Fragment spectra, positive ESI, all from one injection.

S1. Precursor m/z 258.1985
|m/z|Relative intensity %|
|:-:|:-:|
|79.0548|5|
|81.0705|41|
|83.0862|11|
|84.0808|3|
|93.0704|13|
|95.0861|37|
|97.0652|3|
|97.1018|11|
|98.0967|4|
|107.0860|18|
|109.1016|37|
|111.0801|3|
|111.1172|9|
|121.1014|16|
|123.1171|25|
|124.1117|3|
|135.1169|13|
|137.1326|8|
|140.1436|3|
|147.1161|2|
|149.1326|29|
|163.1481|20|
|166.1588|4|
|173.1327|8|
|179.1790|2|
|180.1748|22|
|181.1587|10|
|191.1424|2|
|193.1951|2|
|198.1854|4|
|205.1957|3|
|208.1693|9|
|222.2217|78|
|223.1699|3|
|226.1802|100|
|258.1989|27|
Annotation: Precursor loses HCl to 222.2217. By mass alone: 173.1327 C13H17+, 149.1326 C11H17+, 137.1326 C10H17+, 135.1169 C10H15+, 123.1171 C9H15+, 121.1014 C9H13+, 111.1172 C8H15+, 109.1016 C8H13+, 107.0860 C8H11+, 97.1018 C7H13+, 95.0861 C7H11+, 93.0704 C7H9+, 83.0862 C6H11+, 81.0705 C6H9+, 79.0548 C6H7+. No confident formula. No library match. tR 9.1 min.

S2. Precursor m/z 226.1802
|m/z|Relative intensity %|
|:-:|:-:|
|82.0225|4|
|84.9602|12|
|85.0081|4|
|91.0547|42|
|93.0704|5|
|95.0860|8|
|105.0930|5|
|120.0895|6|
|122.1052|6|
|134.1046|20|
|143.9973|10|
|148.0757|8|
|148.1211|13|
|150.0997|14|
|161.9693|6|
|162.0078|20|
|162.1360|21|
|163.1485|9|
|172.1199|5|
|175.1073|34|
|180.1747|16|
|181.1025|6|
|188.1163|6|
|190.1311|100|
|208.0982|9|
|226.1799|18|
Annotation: Composition C13H24NO2+; not identified further. This scan alone may not settle the call. Some main peaks are unassigned, so the spectrum may be mixed. tR 9.1 min.

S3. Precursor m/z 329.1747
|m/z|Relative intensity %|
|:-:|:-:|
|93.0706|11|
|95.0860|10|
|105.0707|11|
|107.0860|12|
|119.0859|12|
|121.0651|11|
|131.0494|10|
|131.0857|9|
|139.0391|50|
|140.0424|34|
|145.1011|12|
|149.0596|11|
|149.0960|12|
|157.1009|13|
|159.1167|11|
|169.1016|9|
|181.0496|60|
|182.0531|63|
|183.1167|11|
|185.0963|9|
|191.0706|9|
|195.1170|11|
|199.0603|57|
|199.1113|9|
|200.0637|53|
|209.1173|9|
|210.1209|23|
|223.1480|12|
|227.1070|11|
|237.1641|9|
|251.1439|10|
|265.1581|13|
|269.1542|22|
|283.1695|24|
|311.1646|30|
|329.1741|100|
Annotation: Composition C20H25O4+; not identified further. tR 9.2 min.
Peak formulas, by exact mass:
  93.0706 = C7H9+
  95.0860 = C7H11+
  105.0707 = C8H9+
  107.0860 = C8H11+
  119.0859 = C9H11+
  121.0651 = C8H9O+
  131.0494 = C9H7O+
  131.0857 = C10H11+
  139.0391 = C7H7O3+
  149.0596 = C9H9O2+
  149.0960 = C10H13O+
  157.1009 = C12H13+
  159.1167 = C12H15+
  169.1016 = C13H13+
  181.0496 = C9H9O4+
  183.1167 = C14H15+
  185.0963 = C13H13O+
  191.0706 = C11H11O3+
  195.1170 = C15H15+
  209.1173 = C12H17O3+
  223.1480 = C17H19+
  227.1070 = C15H15O2+
  237.1641 = C18H21+ loss of C2H4O4
  251.1439 = C18H19O+ loss of C2H6O3
  269.1542 = C18H21O2+ loss of C2H4O2
  283.1695 = C19H23O2+ loss of CH2O2
  311.1646 = C20H23O3+ loss of H2O
  329.1741 = precursor

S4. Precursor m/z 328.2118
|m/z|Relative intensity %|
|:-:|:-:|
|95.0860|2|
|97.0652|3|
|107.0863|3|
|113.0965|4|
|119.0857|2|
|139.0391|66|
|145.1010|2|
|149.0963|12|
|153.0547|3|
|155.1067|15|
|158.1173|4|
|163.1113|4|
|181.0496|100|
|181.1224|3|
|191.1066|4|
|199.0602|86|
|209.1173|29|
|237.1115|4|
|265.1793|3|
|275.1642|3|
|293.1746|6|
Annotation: Likely formula C17H26O5 ([M+NH4]+, ion C17H30NO5+). tR 9.2 min.
Peak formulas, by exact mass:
  139.0391 = C7H7O3+
  149.0963 = C10H13O+
  155.1067 = C9H15O2+
  158.1173 = C8H16NO2+
  199.0602 = C9H11O5+
  209.1173 = C12H17O3+

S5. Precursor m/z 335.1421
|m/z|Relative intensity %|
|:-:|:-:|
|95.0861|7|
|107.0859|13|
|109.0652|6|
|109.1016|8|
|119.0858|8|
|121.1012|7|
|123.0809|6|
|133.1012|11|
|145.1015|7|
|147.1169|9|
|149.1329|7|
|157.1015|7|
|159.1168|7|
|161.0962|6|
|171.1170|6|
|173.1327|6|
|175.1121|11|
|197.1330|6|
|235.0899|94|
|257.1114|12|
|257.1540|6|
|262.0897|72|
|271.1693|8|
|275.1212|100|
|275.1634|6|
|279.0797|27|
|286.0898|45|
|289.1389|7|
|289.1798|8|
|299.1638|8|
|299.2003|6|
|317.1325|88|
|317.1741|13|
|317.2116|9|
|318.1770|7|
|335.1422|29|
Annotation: Precursor loses H2O to 317.1325, C4H8 to 279.0797, C2H4O2 to 275.1212. By mass alone: 173.1327 C13H17+, 171.1170 C13H15+, 161.0962 C11H13O+, 157.1015 C12H13+, 149.1329 C11H17+, 147.1169 C11H15+, 133.1012 C10H13+, 123.0809 C8H11O+, 121.1012 C9H13+, 119.0858 C9H11+, 109.1016 C8H13+, 109.0652 C7H9O+, 107.0859 C8H11+, 95.0861 C7H11+. No confident formula. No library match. tR 9.2 min.

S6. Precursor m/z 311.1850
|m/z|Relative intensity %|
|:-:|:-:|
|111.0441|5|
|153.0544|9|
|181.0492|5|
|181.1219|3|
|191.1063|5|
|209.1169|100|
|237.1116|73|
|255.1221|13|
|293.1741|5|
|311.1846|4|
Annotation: Composition C17H27O5+; not identified further. This scan alone may not settle the call. tR 9.2 min.

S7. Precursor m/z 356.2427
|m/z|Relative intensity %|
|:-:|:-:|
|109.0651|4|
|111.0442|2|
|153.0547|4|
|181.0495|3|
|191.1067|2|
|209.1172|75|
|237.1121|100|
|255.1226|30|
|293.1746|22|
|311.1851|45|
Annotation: Likely formula C19H30O5 ([M+NH4]+, ion C19H34NO5+). tR 9.2 min.

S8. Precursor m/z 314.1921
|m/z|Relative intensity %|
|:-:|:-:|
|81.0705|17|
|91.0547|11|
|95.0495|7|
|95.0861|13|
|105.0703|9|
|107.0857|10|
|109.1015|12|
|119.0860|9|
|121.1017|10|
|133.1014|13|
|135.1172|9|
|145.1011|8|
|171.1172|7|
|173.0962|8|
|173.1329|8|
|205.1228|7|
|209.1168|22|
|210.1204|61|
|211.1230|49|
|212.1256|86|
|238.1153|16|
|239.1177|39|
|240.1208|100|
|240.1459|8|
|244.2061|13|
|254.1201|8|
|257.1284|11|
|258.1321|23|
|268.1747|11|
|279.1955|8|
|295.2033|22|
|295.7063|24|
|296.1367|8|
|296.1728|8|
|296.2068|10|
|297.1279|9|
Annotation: By mass alone: 173.1329 C13H17+, 171.1172 C13H15+, 135.1172 C10H15+, 133.1014 C10H13+, 121.1017 C9H13+, 119.0860 C9H11+, 109.1015 C8H13+, 107.0857 C8H11+, 105.0703 C8H9+, 95.0861 C7H11+, 95.0495 C6H7O+, 91.0547 C7H7+, 81.0705 C6H9+. No confident formula. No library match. tR 9.2 min.

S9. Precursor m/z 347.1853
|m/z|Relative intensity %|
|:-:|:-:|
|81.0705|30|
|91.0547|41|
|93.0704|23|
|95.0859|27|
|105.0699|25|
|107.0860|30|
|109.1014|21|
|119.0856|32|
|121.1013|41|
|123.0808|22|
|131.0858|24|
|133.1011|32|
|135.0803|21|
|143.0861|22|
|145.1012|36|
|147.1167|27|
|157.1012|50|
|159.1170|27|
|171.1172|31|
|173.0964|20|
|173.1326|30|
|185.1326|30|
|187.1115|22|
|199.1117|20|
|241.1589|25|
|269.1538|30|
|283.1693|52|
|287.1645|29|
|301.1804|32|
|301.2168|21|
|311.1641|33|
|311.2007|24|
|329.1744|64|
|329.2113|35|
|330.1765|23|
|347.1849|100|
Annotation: Composition C20H27O5+; not identified further. tR 9.3 min.
Peak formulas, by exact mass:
  81.0705 = C6H9+
  91.0547 = C7H7+
  93.0704 = C7H9+
  95.0859 = C7H11+
  105.0699 = C8H9+
  107.0860 = C8H11+
  109.1014 = C8H13+
  119.0856 = C9H11+
  121.1013 = C9H13+
  123.0808 = C8H11O+
  131.0858 = C10H11+
  133.1011 = C10H13+
  135.0803 = C9H11O+
  143.0861 = C11H11+
  147.1167 = C11H15+
  157.1012 = C12H13+
  159.1170 = C12H15+
  171.1172 = C13H15+
  173.0964 = C12H13O+
  173.1326 = C13H17+
  185.1326 = C14H17+
  187.1115 = C13H15O+
  199.1117 = C14H15O+
  241.1589 = C17H21O+
  269.1538 = C18H21O2+ loss of C2H6O3
  283.1693 = C19H23O2+ loss of CH2O2 + H2O
  287.1645 = C18H23O3+ loss of C2H4O2
  301.1804 = C19H25O3+ loss of CH2O2
  347.1849 = precursor

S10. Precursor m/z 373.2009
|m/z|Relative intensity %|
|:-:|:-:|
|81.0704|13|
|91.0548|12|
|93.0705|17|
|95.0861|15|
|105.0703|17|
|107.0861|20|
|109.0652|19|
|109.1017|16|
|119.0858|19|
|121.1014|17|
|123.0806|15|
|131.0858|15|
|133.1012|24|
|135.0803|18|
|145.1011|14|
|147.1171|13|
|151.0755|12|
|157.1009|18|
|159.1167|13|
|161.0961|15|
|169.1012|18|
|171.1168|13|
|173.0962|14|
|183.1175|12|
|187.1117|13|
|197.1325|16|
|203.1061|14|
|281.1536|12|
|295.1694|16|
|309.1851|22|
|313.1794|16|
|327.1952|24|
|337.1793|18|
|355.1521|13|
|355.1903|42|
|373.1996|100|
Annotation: Precursor loses H2O to 355.1903, CH2O2 + H2O to 309.1851. By mass alone: 173.0962 C12H13O+, 171.1168 C13H15+, 169.1012 C13H13+, 161.0961 C11H13O+, 147.1171 C11H15+, 133.1012 C10H13+, 131.0858 C10H11+, 123.0806 C8H11O+, 121.1014 C9H13+, 119.0858 C9H11+, 109.1017 C8H13+, 109.0652 C7H9O+, 107.0861 C8H11+, 105.0703 C8H9+, 95.0861 C7H11+, 93.0705 C7H9+, 91.0548 C7H7+, 81.0704 C6H9+. No confident formula. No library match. tR 9.3 min.

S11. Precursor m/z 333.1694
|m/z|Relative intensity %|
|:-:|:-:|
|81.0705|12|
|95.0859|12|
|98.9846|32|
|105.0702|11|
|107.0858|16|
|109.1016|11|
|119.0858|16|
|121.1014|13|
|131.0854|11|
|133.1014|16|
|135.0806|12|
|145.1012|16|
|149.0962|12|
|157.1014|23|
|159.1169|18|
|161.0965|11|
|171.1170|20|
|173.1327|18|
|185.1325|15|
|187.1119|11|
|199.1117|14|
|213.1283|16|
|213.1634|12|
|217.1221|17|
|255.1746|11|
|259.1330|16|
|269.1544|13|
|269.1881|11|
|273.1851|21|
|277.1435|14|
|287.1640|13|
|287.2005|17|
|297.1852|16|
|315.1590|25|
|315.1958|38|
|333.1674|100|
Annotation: Precursor loses H2O to 315.1590, CH2O2 to 287.1640, CH2O2 + H2O to 269.1544, C6H10O5 to 171.1170. By mass alone: 173.1327 C13H17+, 171.1170 C13H15+, 159.1169 C12H15+, 157.1014 C12H13+, 149.0962 C10H13O+, 135.0806 C9H11O+, 133.1014 C10H13+, 121.1014 C9H13+, 119.0858 C9H11+, 109.1016 C8H13+, 107.0858 C8H11+, 105.0702 C8H9+, 95.0859 C7H11+, 81.0705 C6H9+. No confident formula. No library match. tR 9.3 min.

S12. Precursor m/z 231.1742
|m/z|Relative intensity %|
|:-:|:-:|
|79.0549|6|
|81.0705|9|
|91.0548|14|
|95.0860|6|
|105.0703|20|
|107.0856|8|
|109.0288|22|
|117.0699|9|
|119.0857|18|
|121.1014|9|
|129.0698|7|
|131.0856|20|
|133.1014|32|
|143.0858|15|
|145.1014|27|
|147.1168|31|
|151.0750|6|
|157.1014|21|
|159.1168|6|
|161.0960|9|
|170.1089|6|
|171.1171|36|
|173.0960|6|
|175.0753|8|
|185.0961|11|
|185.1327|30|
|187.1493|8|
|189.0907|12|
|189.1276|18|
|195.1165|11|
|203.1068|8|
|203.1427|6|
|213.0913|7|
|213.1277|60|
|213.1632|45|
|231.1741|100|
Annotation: Composition C16H23O+; not identified further. tR 9.3 min.
Peak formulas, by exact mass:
  79.0549 = C6H7+
  81.0705 = C6H9+
  91.0548 = C7H7+
  95.0860 = C7H11+
  105.0703 = C8H9+
  107.0856 = C8H11+
  117.0699 = C9H9+
  119.0857 = C9H11+
  121.1014 = C9H13+
  129.0698 = C10H9+
  131.0856 = C10H11+
  133.1014 = C10H13+ loss of C6H10O
  143.0858 = C11H11+ loss of C5H12O
  147.1168 = C11H15+ loss of C5H8O
  157.1014 = C12H13+ loss of C4H10O
  159.1168 = C12H15+ loss of C4H8O
  161.0960 = C11H13O+ loss of C5H10
  170.1089 = C13H14+•
  171.1171 = C13H15+ loss of C3H8O
  173.0960 = C12H13O+ loss of C4H10
  185.1327 = C14H17+ loss of C2H6O
  187.1493 = C14H19+ loss of C2H4O
  189.1276 = C13H17O+ loss of C3H6
  203.1427 = C14H19O+ loss of C2H4
  231.1741 = precursor

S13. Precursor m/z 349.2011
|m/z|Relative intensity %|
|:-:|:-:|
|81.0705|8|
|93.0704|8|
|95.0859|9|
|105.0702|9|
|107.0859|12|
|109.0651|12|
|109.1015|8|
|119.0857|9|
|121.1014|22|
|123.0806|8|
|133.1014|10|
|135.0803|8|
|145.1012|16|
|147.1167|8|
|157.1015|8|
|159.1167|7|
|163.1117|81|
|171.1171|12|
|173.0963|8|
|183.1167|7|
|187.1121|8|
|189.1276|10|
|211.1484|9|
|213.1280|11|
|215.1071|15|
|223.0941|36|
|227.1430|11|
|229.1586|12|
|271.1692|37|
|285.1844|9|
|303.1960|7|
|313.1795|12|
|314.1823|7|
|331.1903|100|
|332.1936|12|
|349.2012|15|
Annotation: Likely formula C20H28O5 ([M+H]+, ion C20H29O5+). tR 9.4 min.
Peak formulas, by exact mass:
  81.0705 = C6H9+
  93.0704 = C7H9+
  95.0859 = C7H11+
  105.0702 = C8H9+
  107.0859 = C8H11+
  109.0651 = C7H9O+
  109.1015 = C8H13+
  119.0857 = C9H11+
  121.1014 = C9H13+
  123.0806 = C8H11O+
  133.1014 = C10H13+
  135.0803 = C9H11O+
  147.1167 = C11H15+
  157.1015 = C12H13+
  159.1167 = C12H15+
  163.1117 = C11H15O+
  171.1171 = C13H15+
  173.0963 = C12H13O+
  183.1167 = C14H15+
  187.1121 = C13H15O+
  189.1276 = C13H17O+
  211.1484 = C16H19+
  213.1280 = C15H17O+
  215.1071 = C14H15O2+
  227.1430 = C16H19O+
  229.1586 = C16H21O+
  271.1692 = C18H23O2+ loss of C2H6O3
  303.1960 = C19H27O3+ loss of CH2O2
  349.2012 = precursor

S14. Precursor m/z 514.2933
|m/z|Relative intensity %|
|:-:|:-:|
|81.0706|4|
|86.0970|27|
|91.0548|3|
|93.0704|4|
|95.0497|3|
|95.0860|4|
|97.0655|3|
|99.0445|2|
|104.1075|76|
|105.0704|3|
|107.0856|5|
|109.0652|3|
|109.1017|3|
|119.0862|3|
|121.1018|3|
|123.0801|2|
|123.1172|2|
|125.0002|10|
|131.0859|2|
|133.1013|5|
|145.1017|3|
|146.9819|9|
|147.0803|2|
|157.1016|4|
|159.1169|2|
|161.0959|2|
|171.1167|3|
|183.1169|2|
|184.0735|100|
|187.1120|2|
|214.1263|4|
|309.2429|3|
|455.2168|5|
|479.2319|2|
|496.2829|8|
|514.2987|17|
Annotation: Likely the lipid LPC 18:5 (C26H44NO7P, [M+H]+). tR 9.4 min.
Peak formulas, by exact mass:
  81.0706 = C6H9+
  86.0970 = C5H12N+
  95.0860 = C7H11+
  104.1075 = C5H14NO+
  107.0856 = C8H11+
  125.0002 = C2H6O4P+
  133.1013 = C10H13+
  184.0735 = C5H15NO4P+
  496.2829 = C26H43NO6P+ loss of H2O
  514.2987 = precursor

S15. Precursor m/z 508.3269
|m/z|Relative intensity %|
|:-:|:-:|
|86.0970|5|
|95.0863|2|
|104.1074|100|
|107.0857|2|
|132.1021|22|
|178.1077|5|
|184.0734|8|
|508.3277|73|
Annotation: [M+H]+ of C28H45NO7; a weak lead is CCC=CCC=CCC=CCC=CCC=CCC(=O)OCC(O)COC(OCC[N+](C)(C)C)C(=O)[O-] or something close to it. tR 9.5 min.
Peak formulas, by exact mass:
  86.0970 = C5H12N+
  104.1074 = C5H14NO+
  132.1021 = C6H14NO2+
  178.1077 = C7H16NO4+
  508.3277 = precursor
Possible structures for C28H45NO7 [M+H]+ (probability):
  CCC=CCC=CCC=CCC=CCC=CCC(=O)OCC(O)COC(OCC[N+](C)(C)C)C(=O)[O-] 69%
  something else 31%

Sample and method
Source given for the study: environmental samples
Mass spectrometer: Q Exactive
Preparation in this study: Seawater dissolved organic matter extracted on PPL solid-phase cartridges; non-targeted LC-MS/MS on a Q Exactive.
Extract: PPL solid-phase extraction
Setting: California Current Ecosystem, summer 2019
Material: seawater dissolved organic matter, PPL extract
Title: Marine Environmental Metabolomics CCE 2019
